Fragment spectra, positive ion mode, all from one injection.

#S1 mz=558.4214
vs (over 50%): 117.0911 [C6H13O2+]
s (20 to 50%): 175.1331 [C9H19O3+]
m (5 to 20%): 233.1751 [C12H25O4+],225.1965,115.0755 [C6H11O2+]
w (up to 5%): 541.3942,291.2173,251.1858,226.2001,101.0962,99.0805 [C6H11O+],97.0649
Best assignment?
[M+NH4]+ of C27H56O10; best candidate, uncertain: PPG (9), CC(O)COC(C)COC(C)COC(C)COC(C)COC(C)COC(C)COC(C)COC(C)CO. RT 8.6 min.
Ranked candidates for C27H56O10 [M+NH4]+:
- PPG (9), CC(O)COC(C)COC(C)COC(C)COC(C)COC(C)COC(C)COC(C)COC(C)CO (0.67)
- none of these (0.33)

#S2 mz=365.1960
vs (over 50%): 307.2723,262.2145,240.2324,203.1068 [C13H15O2+],126.0527
s (20 to 50%): 347.1860 [C20H27O5+ (H2O lost)],249.1123 [C14H17O4+],231.1019 [C14H15O3+],165.0550 [C9H9O3+],161.0963 [C11H13O+],157.1014 [C12H13+],121.0649 [C8H9O+],81.0701 [C6H9+]
m (5 to 20%): 329.1761 [C20H25O4+ (2 H2O lost)],283.1698 [C19H23O2+ (CH6O4 lost)],235.1331 [C14H19O3+],233.1172 [C14H17O3+],221.1173 [C13H17O3+],215.1071 [C14H15O2+],213.0914,199.1116 [C14H15O+],189.0910 [C12H13O2+],187.1117 [C13H15O+],185.0963 [C13H13O+],175.1119 [C12H15O+],173.0962 [C12H13O+],151.0390 [C8H7O3+],145.1014 [C11H13+],143.0858 [C11H11+],131.0857 [C10H11+],125.0963 [C8H13O+],119.0858 [C9H11+],107.0855 [C8H11+],105.0700 [C8H9+],97.0649 [C6H9O+],95.0492 [C6H7O+]
Which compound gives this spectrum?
Likely formula C20H28O6 ([M+H]+, ion C20H29O6+). RT 8.6 min.

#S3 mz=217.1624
vs (over 50%): 217.1623 [precursor]
s (20 to 50%): 111.0442,97.1013 [C7H13+],77.0059 [C2H5OS+]
m (5 to 20%): 199.1120,189.1275,175.1120,171.1170,157.1014,119.0527 [C5H11OS+ (C7H14 lost)],111.1170 [C8H15+],105.0371 [C4H9OS+],91.0213 [C3H7OS+],85.1014 [C6H13+],83.0857 [C6H11+]
w (up to 5%): 199.1486,175.0758,173.1327,167.1799 [C12H23+ (H2OS lost)],161.0985,159.1170,159.0805,156.0935,147.0833 [C7H15OS+ (C5H10 lost)],143.0858,142.0779,133.1010,133.0682 [C6H13OS+ (C6H12 lost)],131.0858,129.0717,119.0857,115.0581 [C6H11S+],109.1013 [C8H13+],95.0856 [C7H11+],87.0264 [C4H7S+],83.0494 [C5H7O+]
What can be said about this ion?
Tentative composition C12H25OS+. RT 9.1 min.

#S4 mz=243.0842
vs (over 50%): 243.0841 [precursor],226.0813 [C15H14S+•]
m (5 to 20%): 225.1280,211.0577 [C14H11S+ (CH4O lost)]
w (up to 5%): 197.1328,183.1170,127.0755,123.0805,114.0551,95.0856
Identity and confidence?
Likely formula C15H14OS ([M+H]+, ion C15H15OS+). RT 9.3 min.
Ranked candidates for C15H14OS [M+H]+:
- 9,9-dimethylthioxanthene 10-oxide, CC1(C)c2ccccc2S(=O)c2ccccc21 (0.10)
- 2,7-dimethyl-9H-thioxanthene 10-oxide, Cc1ccc2c(c1)Cc1cc(C)ccc1S2=O (0.07)
- 2-ethyl-8-methyldibenzothiophene 5-oxide, CCc1ccc2c(c1)-c1cc(C)ccc1S2=O (0.04)
- 1,2-dimethyl-9H-thioxanthene 10-oxide, Cc1ccc2c(c1C)Cc1ccccc1S2=O (0.04)
- none of these (0.75)

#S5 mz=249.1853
vs (over 50%): 249.1855 [precursor],231.1746 [C16H23O+ (H2O lost)]
s (20 to 50%): 189.1639 [C14H21+ (C2H4O2 lost)],189.0735,175.0579,161.1327 [C12H17+ (C4H8O2 lost)],161.0963 [C11H13O+ (C5H12O lost)],147.1170 [C11H15+],133.1013 [C10H13+]
m (5 to 20%): 231.1403,221.1905 [C15H25O+ (CO lost)],217.1225,213.1638 [C16H21+ (2 H2O lost)],203.1797 [C15H23+ (CH2O2 lost)],203.1432 [C14H19O+ (C2H6O lost)],191.1432 [C13H19O+ (C3H6O lost)],189.1278 [C13H17O+ (C3H8O lost)],175.1119 [C12H15O+ (C4H10O lost)],173.1328 [C13H17+ (C3H8O2 lost)],171.1169 [C13H15+ (C3H10O2 lost)],163.1483 [C12H19+ (C4H6O2 lost)],163.1118 [C11H15O+ (C5H10O lost)],161.0421,157.1013,145.1013 [C11H13+],143.0857,135.1170 [C10H15+],123.0805 [C8H11O+],121.1013 [C9H13+],119.0857 [C9H11+],109.1014 [C8H13+],107.0856 [C8H11+],105.0699 [C8H9+],95.0856 [C7H11+],93.0700 [C7H9+],81.0701 [C6H9+]
What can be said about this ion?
Likely formula C16H24O2 ([M+H]+, ion C16H25O2+). RT 9.3 min.

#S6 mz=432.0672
vs (over 50%): 415.0406 [C18H16BrN4O3+ (NH3 lost)],397.0300 [C18H14BrN4O2+ (H2O + NH3 lost)],93.0700 [C7H9+]
s (20 to 50%): 369.0352 [C17H14BrN4O+ (CH5NO2 lost)],270.1254,242.1304,241.1226,225.1278,223.1121,149.0600 [C9H9O2+],121.0649 [C8H9O+],105.0700 [C8H9+]
m (5 to 20%): 432.0671 [precursor],269.1176,255.1019,224.1200,213.1277 [C15H17O+],209.0963 [C15H13O+],208.0883,197.1327 [C15H17+],195.1171 [C15H15+],151.0757 [C9H11O2+],150.0678 [C9H10O2+•],147.0443 [C9H7O2+],119.0493 [C8H7O+],91.0542 [C7H7+]
w (up to 5%): 351.0249,252.1151,251.1073,227.1072 [C15H15O2+],207.1175,135.0441,132.1019,107.0857,106.0779,95.0493
Which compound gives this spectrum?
Tentative composition C18H19BrN5O3+. RT 9.4 min.

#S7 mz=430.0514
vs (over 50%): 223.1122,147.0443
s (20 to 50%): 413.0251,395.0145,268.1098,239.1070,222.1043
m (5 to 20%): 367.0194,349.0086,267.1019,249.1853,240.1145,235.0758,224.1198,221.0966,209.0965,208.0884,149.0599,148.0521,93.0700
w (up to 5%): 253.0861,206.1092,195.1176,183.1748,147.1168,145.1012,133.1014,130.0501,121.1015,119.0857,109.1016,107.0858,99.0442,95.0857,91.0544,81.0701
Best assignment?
Losses from the precursor: NH3 to 413.0251, H2O + NH3 to 395.0145. By mass alone: 93.0700 C7H9+. No formula scored well. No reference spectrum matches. RT 9.5 min.

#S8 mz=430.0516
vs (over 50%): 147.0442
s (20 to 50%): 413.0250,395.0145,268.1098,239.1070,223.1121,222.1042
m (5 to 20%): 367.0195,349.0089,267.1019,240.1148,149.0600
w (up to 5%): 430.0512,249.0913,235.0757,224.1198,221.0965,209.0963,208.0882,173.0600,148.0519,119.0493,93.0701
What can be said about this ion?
Losses from the precursor: NH3 to 413.0250, H2O + NH3 to 395.0145. Tentative formulas, best first: C21H17ClNO5S+ (score 0.13, explains 100%). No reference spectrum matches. RT 9.6 min.

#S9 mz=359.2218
vs (over 50%): 157.0134,129.0184 [C5H5O4+]
s (20 to 50%): 341.1967,185.0811 [C9H13O4+],139.0027
m (5 to 20%): 359.2223 [precursor],299.2008 [C20H27O2+ (C2H4O2 lost)],243.1384 [C16H19O2+],213.0760,211.0604,183.0655 [C9H11O4+],157.1014 [C12H13+],145.1013 [C11H13+],119.0857 [C9H11+],111.0078 [C5H3O3+],109.1013 [C8H13+],105.0701 [C8H9+],81.0701 [C6H9+]
w (up to 5%): 281.1915,267.1227,231.1382,225.1282,197.1327 [C15H17+],177.0913,175.0239,171.1171,159.1170,147.1168,143.0857,133.1013 [C10H13+],131.0858 [C10H11+],121.1012,107.0856,95.0857 [C7H11+],93.0701 [C7H9+],91.0543 [C7H7+]
Annotation?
Ion formula C22H31O4+; adduct and structure open. RT 9.6 min.

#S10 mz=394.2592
vs (over 50%): 185.0810 [C9H13O4+],129.0183 [C5H5O4+]
m (5 to 20%): 359.2073,341.1964,299.2007 [C20H27O2+ (C2H9NO3 lost)],259.1536 [C13H23O5+],243.1384,203.0914 [C9H15O5+],157.0134 [C6H5O5+],139.0027
w (up to 5%): 257.1335,213.0760,183.0655,145.1013,111.0077 [C5H3O3+],109.1013,105.0700
Which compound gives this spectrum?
Likely formula C22H32O5 ([M+NH4]+, ion C22H36NO5+). RT 9.6 min.

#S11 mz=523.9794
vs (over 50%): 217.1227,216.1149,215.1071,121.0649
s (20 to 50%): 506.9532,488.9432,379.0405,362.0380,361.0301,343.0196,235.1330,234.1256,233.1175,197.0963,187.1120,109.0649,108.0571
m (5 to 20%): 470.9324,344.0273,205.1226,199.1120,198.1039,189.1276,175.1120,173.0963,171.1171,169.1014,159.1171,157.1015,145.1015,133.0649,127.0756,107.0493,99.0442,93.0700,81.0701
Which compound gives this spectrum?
Losses from the precursor: NH3 to 506.9532, H2O + NH3 to 488.9432. Tentative formulas, best first: C16H19BrN3O8S2+ (score 0.68, explains 96%). Assuming C16H19BrN3O8S2+: assigned ions: 506.9532 C16H16BrN2O8S2+, 488.9432 C16H14BrN2O7S2+, 470.9324 C16H12BrN2O6S2+, 362.0380 C13H16NO7S2+, 344.0273 C13H14NO6S2+, 235.1330 C14H19O3+, 233.1175 C14H17O3+, 217.1227 C14H17O2+, 215.1071 C14H15O2+, 205.1226 C13H17O2+, 199.1120 C14H15O+, 189.1276 C13H17O+, 187.1120 C13H15O+, 175.1120 C12H15O+, 173.0963 C12H13O+, 171.1171 C13H15+, 169.1014 C13H13+, 159.1171 C12H15+, 157.1015 C12H13+, 145.1015 C11H13+, 133.0649 C9H9O+, 127.0756 C7H11O2+, 121.0649 C8H9O+, 109.0649 C7H9O+, 107.0493 C7H7O+, 99.0442 C5H7O2+, 93.0700 C7H9+, 81.0701 C6H9+. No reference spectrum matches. RT 9.6 min.

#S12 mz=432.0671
vs (over 50%): 369.0352 [C17H14BrN4O+ (CH5NO2 lost)],93.0700 [C7H9+]
s (20 to 50%): 415.0405 [C18H16BrN4O3+ (NH3 lost)],397.0299 [C18H14BrN4O2+ (H2O + NH3 lost)],223.1122,149.0600 [C9H9O2+],147.0442 [C9H7O2+],121.0649 [C8H9O+],105.0701 [C8H9+]
m (5 to 20%): 331.1310,270.1253,242.1304,241.1228,224.1201,209.0962 [C15H13O+],208.0885,197.1330 [C15H17+],195.1172 [C15H15+],151.0756 [C9H11O2+],150.0677,107.0856 [C8H11+],103.0755 [C5H11O2+],91.0540 [C7H7+]
w (up to 5%): 432.0669 [precursor],387.1925,225.1286,218.9672,213.1278,175.0163,123.0805,119.0494 [C8H7O+],109.1014,99.0442,95.0857,95.0493,92.0622
What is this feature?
Tentative composition C18H19BrN5O3+. RT 9.7 min.

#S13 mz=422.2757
vs (over 50%): 341.1963 [C18H29O6+ (C2H11NO2 lost)],185.0813 [C9H13O4+],157.0135 [C6H5O5+],129.0184 [C5H5O4+],127.1120 [C8H15O+]
s (20 to 50%): 387.2137,359.2111,295.1698,277.2172 [C18H29O2+],171.1168 [C13H15+],163.1116 [C11H15O+],161.1327 [C12H17+],159.1169 [C12H15+],151.1118 [C10H15O+],145.1014 [C11H13+],139.0031,135.1170 [C10H15+],133.1013 [C10H13+],121.1014 [C9H13+],119.0856 [C9H11+],109.1015 [C8H13+],109.0651 [C7H9O+],107.0856 [C8H11+],105.0700 [C8H9+],101.0599 [C5H9O2+],99.0806 [C6H11O+],97.0650 [C6H9O+],95.0857 [C7H11+],95.0493 [C6H7O+],93.0700 [C7H9+],81.0701 [C6H9+]
m (5 to 20%): 405.2278,259.2078,157.1015 [C12H13+],135.0804 [C9H11O+],85.0650 [C5H9O+]
What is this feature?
Likely formula C20H36O8 ([M+NH4]+, ion C20H40NO8+). This scan alone may not settle the call. RT 9.8 min.

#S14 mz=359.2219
vs (over 50%): 157.0134,139.0027,129.0183 [C5H5O4+]
s (20 to 50%): 359.2201 [precursor],341.1975,185.0812 [C9H13O4+],109.1014 [C8H13+],101.0599 [C5H9O2+]
m (5 to 20%): 299.2018 [C20H27O2+ (C2H4O2 lost)],285.1321,281.1902 [C20H25O+ (C2H6O3 lost)],253.1960 [C19H25+],225.1280 [C16H17O+],215.1434 [C15H19O+],213.0757,211.1481 [C16H19+],197.1329 [C15H17+],185.1324 [C14H17+],183.1172 [C14H15+],171.1170 [C13H15+],169.1010 [C13H13+],159.1171 [C12H15+],157.1014 [C12H13+],155.0857 [C12H11+],147.1169 [C11H15+],145.1013 [C11H13+],143.0858 [C11H11+],133.1013 [C10H13+],131.0858 [C10H11+],121.1013 [C9H13+],119.0857 [C9H11+],107.0858 [C8H11+],105.0700 [C8H9+],95.0856 [C7H11+],93.0701 [C7H9+],81.0701 [C6H9+]
Identity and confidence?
Ion formula C22H31O4+; adduct and structure open. RT 9.8 min.

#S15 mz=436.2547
vs (over 50%): 185.0810 [C9H13O4+],129.0183 [C5H5O4+]
s (20 to 50%): 157.0134 [C6H5O5+],115.0755 [C6H11O2+]
m (5 to 20%): 259.1543 [C13H23O5+],217.0346 [C8H9O7+],139.0027,127.1119 [C8H15O+]
w (up to 5%): 273.0972,243.0865,213.0759,111.0077
Best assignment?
Tentatively CCCCOC(=O)COC(=O)CC(O)(CC(=O)OCCCC)C(=O)OCCCC or a related isomer (C20H34O9, [M+NH4]+). RT 10.0 min.

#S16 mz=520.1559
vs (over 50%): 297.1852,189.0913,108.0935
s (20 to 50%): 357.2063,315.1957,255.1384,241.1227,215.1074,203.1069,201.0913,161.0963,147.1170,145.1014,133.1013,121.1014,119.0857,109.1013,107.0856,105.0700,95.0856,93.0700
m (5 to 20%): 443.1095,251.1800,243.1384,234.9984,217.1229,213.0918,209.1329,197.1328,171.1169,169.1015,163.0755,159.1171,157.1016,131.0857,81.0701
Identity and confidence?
By mass alone: 171.1169 C13H15+, 169.1015 C13H13+, 159.1171 C12H15+, 157.1016 C12H13+, 147.1170 C11H15+, 145.1014 C11H13+, 133.1013 C10H13+, 131.0857 C10H11+, 121.1014 C9H13+, 119.0857 C9H11+, 109.1013 C8H13+, 107.0856 C8H11+, 105.0700 C8H9+, 95.0856 C7H11+, 93.0700 C7H9+, 81.0701 C6H9+. Tentative formulas, best first: C19H32NNaO12P+ (score 0.11, explains 100%). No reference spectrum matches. RT 10.0 min.

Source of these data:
Source given for the study: environmental samples
Instrument: Q Exactive
Study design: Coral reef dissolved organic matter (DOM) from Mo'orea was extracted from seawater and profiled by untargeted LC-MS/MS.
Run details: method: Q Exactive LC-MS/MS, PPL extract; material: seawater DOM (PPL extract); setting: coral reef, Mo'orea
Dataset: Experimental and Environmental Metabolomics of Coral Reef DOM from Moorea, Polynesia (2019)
